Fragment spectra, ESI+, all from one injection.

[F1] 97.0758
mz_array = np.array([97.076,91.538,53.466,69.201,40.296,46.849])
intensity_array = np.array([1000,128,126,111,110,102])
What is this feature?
Tentative composition C5H9N2+. A better scan would help confirm this. RT = 11.5 min Collision energy 50.

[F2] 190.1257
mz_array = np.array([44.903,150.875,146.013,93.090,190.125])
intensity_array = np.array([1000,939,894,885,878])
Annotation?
Tentative composition C9H20NOS+. Some main peaks are unassigned, so the spectrum may be mixed. RT = 11.5 min Collision energy 50.

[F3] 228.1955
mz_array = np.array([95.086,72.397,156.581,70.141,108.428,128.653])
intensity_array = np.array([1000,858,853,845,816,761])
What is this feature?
Composition C13H26NO2+; not identified further. A better scan would help confirm this. Some main peaks are unassigned, so the spectrum may be mixed. RT = 11.5 min Collision energy 50.

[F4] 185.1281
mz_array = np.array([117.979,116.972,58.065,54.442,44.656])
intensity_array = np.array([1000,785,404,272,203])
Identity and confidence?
Composition C9H17N2O2+; not identified further. A better scan would help confirm this. Some main peaks are unassigned, so the spectrum may be mixed. The spectrum may be mixed. RT = 11.5 min Collision energy 50.

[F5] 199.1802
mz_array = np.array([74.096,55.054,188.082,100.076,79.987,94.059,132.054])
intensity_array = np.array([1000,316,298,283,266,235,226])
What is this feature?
Tentative composition C11H23N2O+. (p = 0.84). RT = 11.5 min Collision energy 50.
Ranked candidates for C11H22N2O [M+H]+: 0.42 3-cyclohexyl-1,1-diethylurea, CCN(CC)C(=O)NC1CCCCC1 | 0.58 not listed
Peaks: m/z 100.076 C5H10NO+ (loss of C6H13N) | m/z 74.096 C4H12N+ (loss of C7H11NO) | m/z 55.054 C4H7+ (loss of C7H16N2O)

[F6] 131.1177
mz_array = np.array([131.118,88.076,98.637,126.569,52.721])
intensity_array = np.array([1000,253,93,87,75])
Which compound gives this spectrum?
Composition C6H15N2O+; not identified further. A better scan would help confirm this. RT = 11.5 min Collision energy 50.

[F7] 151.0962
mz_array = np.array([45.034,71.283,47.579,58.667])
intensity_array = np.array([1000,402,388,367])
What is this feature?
Composition C6H15O4+; not identified further. A better scan would help confirm this. Some main peaks are unassigned, so the spectrum may be mixed. RT = 11.5 min Collision energy 50.

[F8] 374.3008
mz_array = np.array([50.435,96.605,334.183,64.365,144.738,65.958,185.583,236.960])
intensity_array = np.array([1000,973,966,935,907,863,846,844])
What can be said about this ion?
Tentative composition C19H40N3O4+. A better scan would help confirm this. Some main peaks are unassigned, so the spectrum may be mixed. The spectrum may be mixed. RT = 11.5 min Collision energy 50.

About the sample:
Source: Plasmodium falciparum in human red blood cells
Acquired on: Thermo Orbitrap Exploris 240
Strain: PfD7-GFP
Health: infected
Treatment: vehicle (DMSO)
Time: 12 h
Material: red blood cells
This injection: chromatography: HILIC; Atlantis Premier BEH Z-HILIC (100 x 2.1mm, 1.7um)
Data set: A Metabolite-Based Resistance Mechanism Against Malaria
